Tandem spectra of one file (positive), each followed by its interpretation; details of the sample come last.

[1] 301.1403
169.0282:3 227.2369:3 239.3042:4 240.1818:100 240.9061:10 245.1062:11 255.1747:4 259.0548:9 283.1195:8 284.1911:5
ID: Ion formula C16H22NaO4+; adduct and structure open. Another ion of the same compound would help confirm this. RT = 18.0 min

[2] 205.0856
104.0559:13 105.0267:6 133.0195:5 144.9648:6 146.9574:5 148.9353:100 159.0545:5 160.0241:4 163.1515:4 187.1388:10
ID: Ion formula probably C12H13O3+. This scan alone may not settle the call. Some main peaks are unassigned, so the spectrum may be mixed. RT = 18.0 min

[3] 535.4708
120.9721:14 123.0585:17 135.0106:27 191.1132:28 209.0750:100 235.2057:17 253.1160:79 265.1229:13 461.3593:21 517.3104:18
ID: Ion formula C34H63O4+; adduct and structure open. This scan alone may not settle the call. Some main peaks are unassigned, so the spectrum may be mixed. RT = 18.0 min

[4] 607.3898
383.1408:16[C22H24O4P+] 439.2031:85[C26H32O4P+] 495.2656:100[C30H40O4P+] 551.3286:18[C34H48O4P+ loss of C4H8]
ID: Ion C38H56O4P+, likely [M+H]+ of C38H55O4P; structure open. Class: Organic phosphoric acids and derivatives. RT = 18.2 min.
Chance of each structure for C38H55O4P [M+H]+: CC(C)(C)c1ccc(OP(=O)(Oc2ccc(C(C)(C)C)cc2C(C)(C)C)Oc2ccc(C(C)(C)C)cc2C(C)(C)C)cc1 (in silico), p=16%; (2-tert-butylphenyl) bis(2,4-ditert-butylphenyl) phosphate, CC(C)(C)c1ccc(OP(=O)(Oc2ccccc2C(C)(C)C)Oc2ccc(C(C)(C)C)cc2C(C)(C)C)c(C(C)(C)C)c1, p=4%; none of these, p=80%

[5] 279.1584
149.0231:100[C8H5O3+]
ID: Ion C16H23O4+, likely [M+H]+ of C16H22O4; structure open. RT = 18.3 min.
Chance of each structure for C16H22O4 [M+H]+: Dibutyl phthalate, CCCCOC(=O)c1ccccc1C(=O)OCCCC, p=27%; Diisobutyl phthalate, CC(C)COC(=O)c1ccccc1C(=O)OCC(C)C, p=6%; Octyl hydrogen phthalate, CCCCCCCCOC(=O)c1ccccc1C(=O)O, p=5%; none of these, p=62%

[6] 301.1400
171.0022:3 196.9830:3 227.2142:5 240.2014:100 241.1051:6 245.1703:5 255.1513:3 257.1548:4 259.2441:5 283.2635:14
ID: Ion formula C16H22NaO4+; adduct and structure open. Another ion of the same compound would help confirm this. RT = 18.3 min

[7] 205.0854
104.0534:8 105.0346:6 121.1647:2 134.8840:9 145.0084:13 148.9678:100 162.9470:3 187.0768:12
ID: Ion formula probably C12H13O3+. This scan alone may not settle the call. Some main peaks are unassigned, so the spectrum may be mixed. RT = 18.3 min

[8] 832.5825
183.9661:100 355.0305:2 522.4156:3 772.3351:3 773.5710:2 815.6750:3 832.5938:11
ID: Ion formula probably C48H83NO8P+. This scan alone may not settle the call. Some main peaks are unassigned, so the spectrum may be mixed. RT = 18.4 min

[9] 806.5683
184.0248:100[C7H6NO5+] 550.3162:3 683.5007:2 745.5543:2 746.4978:15 747.5630:6 770.5012:3 787.5665:4 788.5490:6 789.6188:3
ID: Ion C46H81NO8P+, likely [M+H]+ of C46H80NO8P; structure open. This scan alone may not settle the call. RT = 18.4 min

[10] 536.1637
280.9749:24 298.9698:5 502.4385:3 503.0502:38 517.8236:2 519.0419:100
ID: Reads as siloxane background ion. This scan alone may not settle the call. RT = 18.6 min

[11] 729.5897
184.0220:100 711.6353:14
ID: Ion formula C41H82N2O6P+; adduct and structure open. This scan alone may not settle the call. Some main peaks are unassigned, so the spectrum may be mixed. RT = 18.8 min

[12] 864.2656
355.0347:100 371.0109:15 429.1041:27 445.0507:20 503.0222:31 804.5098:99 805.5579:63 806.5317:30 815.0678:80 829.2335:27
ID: Reads as siloxane background ion. This scan alone may not settle the call. RT = 18.8 min

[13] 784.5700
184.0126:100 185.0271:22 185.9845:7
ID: Tentatively the lipid PC 34:1 (C42H82NO8P, [M+Na]+). The selected precursor is its M+2 isotope peak. RT = 18.9 min

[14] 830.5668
146.9817:53[C2H5NaO4P+] 339.2892:6[C21H39O3+] 489.2368:3 515.2529:2 625.5187:21[C41H69O4+] 647.5005:100 771.4937:13[C43H73NaO8P+ loss of C3H9N]
ID: Ion C46H82NNaO8P+, likely [M+Na]+ of C46H82NO8P; structure open. RT = 18.9 min

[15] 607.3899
383.1407:2 439.2031:22[C26H32O4P+] 495.2655:100[C30H40O4P+] 551.3282:28[C34H48O4P+ loss of C4H8] 607.3907:2[C38H56O4P+ (precursor)]
ID: Ion C38H56O4P+, likely [M+H]+ of C38H55O4P; structure open. RT = 18.9 min.
Chance of each structure for C38H55O4P [M+H]+: CC(C)(C)c1ccc(OP(=O)(Oc2ccc(C(C)(C)C)cc2C(C)(C)C)Oc2ccc(C(C)(C)C)cc2C(C)(C)C)cc1 (in silico), p=16%; (2-tert-butylphenyl) bis(2,4-ditert-butylphenyl) phosphate, CC(C)(C)c1ccc(OP(=O)(Oc2ccccc2C(C)(C)C)Oc2ccc(C(C)(C)C)cc2C(C)(C)C)c(C(C)(C)C)c1, p=4%; none of these, p=80%

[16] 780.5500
146.9819:64[C2H5NaO4P+] 465.2374:4 575.5040:36[C37H67O4+] 597.4855:100 721.4779:54[C39H71NaO8P+ loss of C3H9N] 780.5515:31[C42H80NNaO8P+ (precursor)]
ID: Ion C42H80NNaO8P+, likely [M+Na]+ of C42H80NO8P; structure open. Class: Glycerophospholipids. RT = 18.9 min

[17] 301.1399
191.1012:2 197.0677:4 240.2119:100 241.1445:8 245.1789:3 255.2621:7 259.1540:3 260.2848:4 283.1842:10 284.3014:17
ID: Ion formula C16H22NaO4+; adduct and structure open. Another ion of the same compound would help confirm this. RT = 19.0 min

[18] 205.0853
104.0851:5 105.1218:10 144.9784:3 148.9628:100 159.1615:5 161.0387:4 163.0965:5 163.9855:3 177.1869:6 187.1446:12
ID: Ion formula probably C12H13O3+. This scan alone may not settle the call. Some main peaks are unassigned, so the spectrum may be mixed. RT = 19.1 min

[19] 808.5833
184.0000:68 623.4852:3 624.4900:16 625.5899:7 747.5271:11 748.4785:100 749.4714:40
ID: Ion formula C46H83NO8P+; adduct and structure open. This scan alone may not settle the call. Some main peaks are unassigned, so the spectrum may be mixed. RT = 19.2 min

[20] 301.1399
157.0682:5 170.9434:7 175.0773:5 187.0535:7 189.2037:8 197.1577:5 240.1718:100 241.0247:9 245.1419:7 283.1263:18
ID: Ion formula C16H22NaO4+; adduct and structure open. Another ion of the same compound would help confirm this. RT = 19.7 min

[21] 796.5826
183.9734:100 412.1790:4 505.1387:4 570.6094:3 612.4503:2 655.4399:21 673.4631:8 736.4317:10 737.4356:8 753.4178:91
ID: Ion formula probably C45H83NO8P+. This scan alone may not settle the call. Some main peaks are unassigned, so the spectrum may be mixed. RT = 19.8 min

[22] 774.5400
184.0430:3 385.2420:32 390.2386:100[C19H37NO5P+] 591.4747:7 633.5671:3 714.6812:2 715.4976:34 756.4784:14
ID: Ion formula C45H77NO7P+; adduct and structure open. This scan alone may not settle the call. RT = 19.8 min

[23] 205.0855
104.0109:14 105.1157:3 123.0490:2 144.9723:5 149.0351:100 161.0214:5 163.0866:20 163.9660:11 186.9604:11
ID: Ion formula probably C12H13O3+. This scan alone may not settle the call. Some main peaks are unassigned, so the spectrum may be mixed. RT = 19.9 min

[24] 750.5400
354.2791:9[C24H36NO+] 361.2734:10[C23H37O3+] 387.2893:4[C25H39O3+] 417.1713:5 418.1745:3 435.1818:3 451.2626:3 460.2133:4 609.5235:100[C41H69O3+] 707.4746:15
ID: Ion formula probably C43H77NO7P+. Class: Glycerophospholipids. RT = 19.9 min

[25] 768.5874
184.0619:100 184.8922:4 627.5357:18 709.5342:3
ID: Ion formula probably C44H83NO7P+. This scan alone may not settle the call. RT = 20.1 min

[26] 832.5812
146.9818:45[C2H5NaO4P+] 341.3048:9[C21H41O3+] 469.2686:2 489.2377:5[C25H39NaO6P+] 627.5347:16[C41H71O4+] 649.5171:100 773.5094:14[C43H75NaO8P+ loss of C3H9N] 832.5839:3[C46H84NNaO8P+ (precursor)]
ID: Tentatively the lipid PC 38:4 (C46H84NO8P, [M+Na]+). RT = 20.7 min

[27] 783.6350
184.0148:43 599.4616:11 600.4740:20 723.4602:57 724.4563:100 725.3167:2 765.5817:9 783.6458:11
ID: Ion formula probably C45H88N2O6P+. This scan alone may not settle the call. Some main peaks are unassigned, so the spectrum may be mixed. RT = 20.8 min

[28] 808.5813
95.0852:2 146.9817:100[C2H5NaO4P+] 263.2368:2 465.2372:7[C23H39NaO6P+] 469.2691:2 603.5344:55[C39H71O4+] 625.5162:98 749.5085:23[C41H75NaO8P+ loss of C3H9N] 808.5828:8[C44H84NNaO8P+ (precursor)]
ID: Ion formula probably C44H84NNaO8P+. RT = 20.9 min

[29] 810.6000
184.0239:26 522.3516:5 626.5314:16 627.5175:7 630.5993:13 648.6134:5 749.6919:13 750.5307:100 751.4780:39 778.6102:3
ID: Ion formula probably C46H85NO8P+. Some main peaks are unassigned, so the spectrum may be mixed. RT = 20.9 min

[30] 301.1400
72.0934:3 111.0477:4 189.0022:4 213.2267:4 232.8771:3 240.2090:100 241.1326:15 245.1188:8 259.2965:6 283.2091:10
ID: Ion formula C16H22NaO4+; adduct and structure open. Another ion of the same compound would help confirm this. RT = 21.0 min

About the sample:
Acquired on: LTQ Velos ETD
Sample: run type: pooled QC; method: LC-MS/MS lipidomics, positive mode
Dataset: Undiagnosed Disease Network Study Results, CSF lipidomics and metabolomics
